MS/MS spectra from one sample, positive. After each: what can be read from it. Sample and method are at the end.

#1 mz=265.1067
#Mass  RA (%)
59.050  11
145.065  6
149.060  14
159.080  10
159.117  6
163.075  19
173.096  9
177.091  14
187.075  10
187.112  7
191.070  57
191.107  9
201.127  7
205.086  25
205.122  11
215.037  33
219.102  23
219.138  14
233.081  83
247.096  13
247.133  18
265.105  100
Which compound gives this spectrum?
Mass differences fit H2O to 247.096, CH4O to 233.081, CH2O2 to 219.102, C2H4O2 to 205.086. Fragments with one fitting formula: 159.117 C12H15+, 159.080 C11H11O+. It comes off at 318 s.

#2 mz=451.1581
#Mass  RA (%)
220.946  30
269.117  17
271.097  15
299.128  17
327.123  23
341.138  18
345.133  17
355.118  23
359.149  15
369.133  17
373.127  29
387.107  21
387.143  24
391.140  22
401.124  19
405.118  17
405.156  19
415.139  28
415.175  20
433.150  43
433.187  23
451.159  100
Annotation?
Ion formula probably C22H27O10+. A better scan would help confirm this. (p = 0.82). It comes off at 318 s.
Assigned peaks: 269.117: C17H17O3+; 271.097: C16H15O4+; 299.128: C18H19O4+; 327.123: C19H19O5+; 341.138: C20H21O5+; 345.133: C19H21O6+; 355.118: C20H19O6+ loss of C2H8O4; 359.149: C20H23O6+ loss of C2H4O4; 369.133: C21H21O6+ loss of CH6O4; 391.140: C20H23O8+ loss of C2H4O2; 401.124: C21H21O8+ loss of CH6O2; 405.118: C20H21O9+ loss of C2H6O; 405.156: C21H25O8+ loss of CH2O2; 415.139: C22H23O8+ loss of 2 H2O; 433.150: C22H25O9+ loss of H2O; 451.159: C22H27O10+ precursor

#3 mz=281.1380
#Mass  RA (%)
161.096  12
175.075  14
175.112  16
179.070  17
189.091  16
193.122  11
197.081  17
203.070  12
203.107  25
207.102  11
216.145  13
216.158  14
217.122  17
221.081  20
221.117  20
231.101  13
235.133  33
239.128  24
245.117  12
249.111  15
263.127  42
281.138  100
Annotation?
Likely formula C15H20O5 ([M+H]+, ion C15H21O5+). (p = 0.83). It comes off at 319 s.
Assigned peaks: 161.096: C11H13O+; 175.075: C11H11O2+; 175.112: C12H15O+; 179.070: C10H11O3+; 189.091: C12H13O2+ loss of C3H8O3; 193.122: C12H17O2+ loss of C3H4O3; 197.081: C10H13O4+ loss of C5H8O; 203.070: C12H11O3+ loss of C3H10O2; 203.107: C13H15O2+ loss of C2H6O3; 207.102: C12H15O3+ loss of C3H6O2; 217.122: C14H17O2+ loss of CH2O2 + H2O; 221.081: C12H13O4+ loss of C3H8O; 221.117: C13H17O3+ loss of C2H4O2; 231.101: C14H15O3+ loss of CH6O2; 235.133: C14H19O3+ loss of CH2O2; 239.128: C13H19O4+ loss of C2H2O; 245.117: C15H17O3+ loss of 2 H2O; 263.127: C15H19O4+ loss of H2O; 281.138: C15H21O5+ precursor

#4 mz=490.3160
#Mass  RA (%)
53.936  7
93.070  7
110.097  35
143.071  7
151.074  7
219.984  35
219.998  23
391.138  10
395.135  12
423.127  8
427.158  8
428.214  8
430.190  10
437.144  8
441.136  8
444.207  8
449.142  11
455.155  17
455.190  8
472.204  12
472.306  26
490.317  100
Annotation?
Ion formula probably C28H44NO6+. It comes off at 320 s.

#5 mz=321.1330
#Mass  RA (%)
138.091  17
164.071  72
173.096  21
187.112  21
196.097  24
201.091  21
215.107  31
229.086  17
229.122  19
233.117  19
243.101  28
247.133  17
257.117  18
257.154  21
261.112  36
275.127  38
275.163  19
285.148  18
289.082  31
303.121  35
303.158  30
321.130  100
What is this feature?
Mass differences fit CH2O2 to 275.127, C2H4O2 to 261.112, CH2O2 + H2O to 257.117, C2H2O3 to 247.133. Fragments with one fitting formula: 138.091 C8H12NO+. It comes off at 325 s.

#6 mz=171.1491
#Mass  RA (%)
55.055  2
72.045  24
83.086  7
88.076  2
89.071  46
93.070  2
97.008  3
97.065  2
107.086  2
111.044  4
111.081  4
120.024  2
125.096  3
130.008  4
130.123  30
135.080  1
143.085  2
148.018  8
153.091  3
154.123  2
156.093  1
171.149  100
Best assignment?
The ion is C9H19N2O+. A better scan would help confirm this. (p = 0.98). It comes off at 327 s.
Assigned peaks: 72.045: C3H6NO+ loss of C6H13N; 83.086: C6H11+ loss of C3H8N2O; 89.071: C3H9N2O+ loss of C6H10; 93.070: C7H9+ loss of C2H10N2O; 107.086: C8H11+ loss of CH8N2O; 111.081: C7H11O+ loss of C2H8N2; 125.096: C8H13O+ loss of CH6N2; 130.123: C7H16NO+ loss of C2H3N; 154.123: C9H16NO+ loss of NH3; 171.149: C9H19N2O+ precursor

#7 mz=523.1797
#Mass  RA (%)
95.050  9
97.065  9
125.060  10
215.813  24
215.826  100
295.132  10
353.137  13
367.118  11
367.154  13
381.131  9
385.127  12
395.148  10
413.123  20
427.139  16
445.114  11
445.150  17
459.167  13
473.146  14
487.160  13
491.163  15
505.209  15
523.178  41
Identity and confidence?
Mass differences fit 2 H2O to 487.160. Fragments with one fitting formula: 125.060 C7H9O2+, 97.065 C6H9O+, 95.050 C6H7O+. It comes off at 330 s.

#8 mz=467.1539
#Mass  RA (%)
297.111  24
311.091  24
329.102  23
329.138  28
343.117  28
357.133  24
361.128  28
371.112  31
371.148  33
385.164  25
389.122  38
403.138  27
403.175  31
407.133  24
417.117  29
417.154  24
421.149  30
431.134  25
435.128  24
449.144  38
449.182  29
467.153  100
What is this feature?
Ion formula probably C22H27O11+. It comes off at 332 s.

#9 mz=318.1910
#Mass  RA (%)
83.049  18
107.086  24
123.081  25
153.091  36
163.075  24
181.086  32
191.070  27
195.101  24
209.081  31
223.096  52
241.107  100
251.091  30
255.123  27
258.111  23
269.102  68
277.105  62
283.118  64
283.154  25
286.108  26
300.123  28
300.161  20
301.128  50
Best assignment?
Ion formula probably C15H28NO6+. Another ion of the same compound would help confirm this. It comes off at 334 s.

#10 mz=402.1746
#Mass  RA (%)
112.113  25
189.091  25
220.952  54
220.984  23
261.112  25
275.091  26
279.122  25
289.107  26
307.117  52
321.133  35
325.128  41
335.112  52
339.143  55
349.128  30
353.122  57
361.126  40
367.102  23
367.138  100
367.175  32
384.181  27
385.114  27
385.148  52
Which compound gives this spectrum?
The ion is C18H28NO9+. It comes off at 335 s.

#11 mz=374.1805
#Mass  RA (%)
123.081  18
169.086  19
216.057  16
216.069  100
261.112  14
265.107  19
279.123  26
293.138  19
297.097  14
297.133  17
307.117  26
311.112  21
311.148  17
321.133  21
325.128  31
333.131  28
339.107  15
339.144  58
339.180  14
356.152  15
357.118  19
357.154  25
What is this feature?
Ion formula probably C17H28NO8+. (p = 0.76). It comes off at 339 s.
Assigned peaks: 123.081: C8H11O+; 169.086: C9H13O3+; 261.112: C15H17O4+; 265.107: C14H17O5+; 279.123: C15H19O5+ loss of C2H9NO3; 293.138: C16H21O5+ loss of CH7NO3; 297.097: C14H17O7+ loss of C3H11NO; 307.117: C16H19O6+ loss of CH9NO2; 311.112: C15H19O7+ loss of C2H9NO; 321.133: C17H21O6+ loss of 2 H2O + NH3; 325.128: C16H21O7+ loss of CH7NO; 339.144: C17H23O7+ loss of H2O + NH3; 357.154: C17H25O8+ loss of NH3

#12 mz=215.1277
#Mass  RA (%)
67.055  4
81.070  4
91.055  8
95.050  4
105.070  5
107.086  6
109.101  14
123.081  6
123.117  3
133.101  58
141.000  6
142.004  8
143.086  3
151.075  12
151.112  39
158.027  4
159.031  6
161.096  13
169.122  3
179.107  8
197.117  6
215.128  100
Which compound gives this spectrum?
A weak lead: FA 11:2;O2, C11H18O4, [M+H]+. (p = 0.59). It comes off at 345 s.
Assigned peaks: 67.055: C5H7+; 81.070: C6H9+; 91.055: C7H7+; 95.050: C6H7O+; 105.070: C8H9+; 107.086: C8H11+; 109.101: C8H13+; 123.081: C8H11O+ loss of C3H8O3; 123.117: C9H15+ loss of C2H4O4; 133.101: C10H13+ loss of CH6O4; 143.086: C11H11+ loss of H8O4; 151.075: C9H11O2+ loss of C2H8O2; 151.112: C10H15O+ loss of CH2O2 + H2O; 161.096: C11H13O+ loss of 3 H2O; 169.122: C10H17O2+ loss of CH2O2; 179.107: C11H15O2+ loss of 2 H2O; 197.117: C11H17O3+ loss of H2O; 215.128: C11H19O4+ precursor

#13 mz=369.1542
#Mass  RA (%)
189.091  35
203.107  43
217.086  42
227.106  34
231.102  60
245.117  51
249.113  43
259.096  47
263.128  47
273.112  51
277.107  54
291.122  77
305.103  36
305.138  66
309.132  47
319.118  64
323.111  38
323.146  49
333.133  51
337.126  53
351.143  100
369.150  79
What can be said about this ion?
Mass differences fit 2 H2O to 333.133, CH2O2 + H2O to 305.138, C6H12O6 to 189.091. It comes off at 353 s.

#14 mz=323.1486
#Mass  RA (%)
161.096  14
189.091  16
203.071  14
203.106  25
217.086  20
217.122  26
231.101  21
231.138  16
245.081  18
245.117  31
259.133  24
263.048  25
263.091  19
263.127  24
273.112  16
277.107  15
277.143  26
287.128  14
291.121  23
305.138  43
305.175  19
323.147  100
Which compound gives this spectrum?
Mass differences fit H2O to 305.138, CH2O2 to 277.143, C2H6O to 277.107, CH2O2 + H2O to 259.133. Formula candidates: C17H23O6+ 0.92. If right, neutral C17H22O6, [M+H]+. Under C17H23O6+: peaks explained: 305.138 C17H21O5+, 287.128 C17H19O4+, 277.143 C16H21O4+, 277.107 C15H17O5+, 273.112 C16H17O4+, 259.133 C16H19O3+, 245.117 C15H17O3+, 245.081 C14H13O4+, 231.138 C15H19O2+, 231.101 C14H15O3+, 217.122 C14H17O2+, 217.086 C13H13O3+, 203.106 C13H15O2+, 203.071 C12H11O3+, 189.091 C12H13O2+, 161.096 C11H13O+. It comes off at 361 s.

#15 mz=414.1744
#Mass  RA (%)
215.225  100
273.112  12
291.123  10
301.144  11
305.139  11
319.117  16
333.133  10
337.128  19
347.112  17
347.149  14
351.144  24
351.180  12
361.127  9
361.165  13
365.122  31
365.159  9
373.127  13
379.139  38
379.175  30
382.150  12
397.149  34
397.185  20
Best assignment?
Mass differences fit NH3 to 397.149, CH4O to 382.150, H2O + NH3 to 379.139. It comes off at 362 s.

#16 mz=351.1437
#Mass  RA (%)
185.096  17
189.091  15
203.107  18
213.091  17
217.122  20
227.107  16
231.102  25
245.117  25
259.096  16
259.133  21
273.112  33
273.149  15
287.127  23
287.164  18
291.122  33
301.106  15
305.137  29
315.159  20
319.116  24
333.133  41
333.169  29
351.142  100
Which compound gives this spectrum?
Mass differences fit CH2O2 + H2O to 287.127, C6H10O5 to 189.091. It comes off at 364 s.

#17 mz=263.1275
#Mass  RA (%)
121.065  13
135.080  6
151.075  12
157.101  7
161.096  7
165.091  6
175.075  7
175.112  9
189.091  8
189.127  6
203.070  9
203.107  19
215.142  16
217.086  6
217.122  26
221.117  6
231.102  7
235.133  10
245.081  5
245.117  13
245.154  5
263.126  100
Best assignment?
Mass differences fit H2O to 245.117, CO to 235.133, CH2O2 to 217.122, C2H4O2 to 203.107. Fragments with one fitting formula: 161.096 C11H13O+, 157.101 C12H13+, 135.080 C9H11O+, 121.065 C8H9O+. It comes off at 365 s.

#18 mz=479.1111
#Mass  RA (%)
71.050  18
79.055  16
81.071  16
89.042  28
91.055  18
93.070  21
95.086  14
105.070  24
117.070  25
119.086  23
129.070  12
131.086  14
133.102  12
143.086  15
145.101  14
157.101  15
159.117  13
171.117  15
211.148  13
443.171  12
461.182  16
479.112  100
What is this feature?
Fragments with one fitting formula: 171.117 C13H15+, 159.117 C12H15+, 157.101 C12H13+, 145.101 C11H13+, 143.086 C11H11+, 133.102 C10H13+, 131.086 C10H11+, 129.070 C10H9+, 119.086 C9H11+, 117.070 C9H9+, 105.070 C8H9+, 95.086 C7H11+, 93.070 C7H9+, 91.055 C7H7+, 79.055 C6H7+. Often a marker: 91.055 (benzyl or tropylium); isomers are possible. Formula candidates: C21H23N2O9S+ 0.28. It comes off at 366 s.

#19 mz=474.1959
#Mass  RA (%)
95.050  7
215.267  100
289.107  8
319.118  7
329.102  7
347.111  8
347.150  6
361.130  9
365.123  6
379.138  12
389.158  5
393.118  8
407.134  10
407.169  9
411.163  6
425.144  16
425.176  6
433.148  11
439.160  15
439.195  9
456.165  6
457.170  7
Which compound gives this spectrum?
Mass differences fit H2O + NH3 to 439.160. Fragments with one fitting formula: 95.050 C6H7O+. It comes off at 380 s.

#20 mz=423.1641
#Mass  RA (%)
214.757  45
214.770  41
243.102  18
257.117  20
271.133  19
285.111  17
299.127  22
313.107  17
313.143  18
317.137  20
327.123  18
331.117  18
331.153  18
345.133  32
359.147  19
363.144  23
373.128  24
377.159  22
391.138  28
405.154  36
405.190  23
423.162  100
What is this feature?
Mass differences fit H2O to 405.154, CH4O to 391.138, CH2O2 to 377.159, C2H4O2 to 363.144. It comes off at 380 s.

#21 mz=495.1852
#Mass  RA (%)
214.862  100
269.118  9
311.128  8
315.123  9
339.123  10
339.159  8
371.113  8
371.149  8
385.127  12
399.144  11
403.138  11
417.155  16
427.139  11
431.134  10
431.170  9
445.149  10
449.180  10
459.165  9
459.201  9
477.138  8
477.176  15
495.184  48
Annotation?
Ion formula probably C24H31O11+. It comes off at 380 s.

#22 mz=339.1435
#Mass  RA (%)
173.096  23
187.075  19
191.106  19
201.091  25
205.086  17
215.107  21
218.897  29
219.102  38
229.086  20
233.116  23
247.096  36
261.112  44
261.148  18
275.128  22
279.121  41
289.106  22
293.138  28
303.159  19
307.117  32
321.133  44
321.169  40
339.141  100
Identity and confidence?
Mass differences fit H2O to 321.133, CH2O2 + H2O to 275.128. Fragments with one fitting formula: 173.096 C12H13O+. It comes off at 382 s.

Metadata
Source given for the study: Synechococcus and Environmental
Mass spectrometer: Q-Exactive HF
Preparation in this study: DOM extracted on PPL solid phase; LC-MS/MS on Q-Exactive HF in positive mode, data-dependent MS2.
Method: Q-Exactive HF, positive mode, MS2
Study: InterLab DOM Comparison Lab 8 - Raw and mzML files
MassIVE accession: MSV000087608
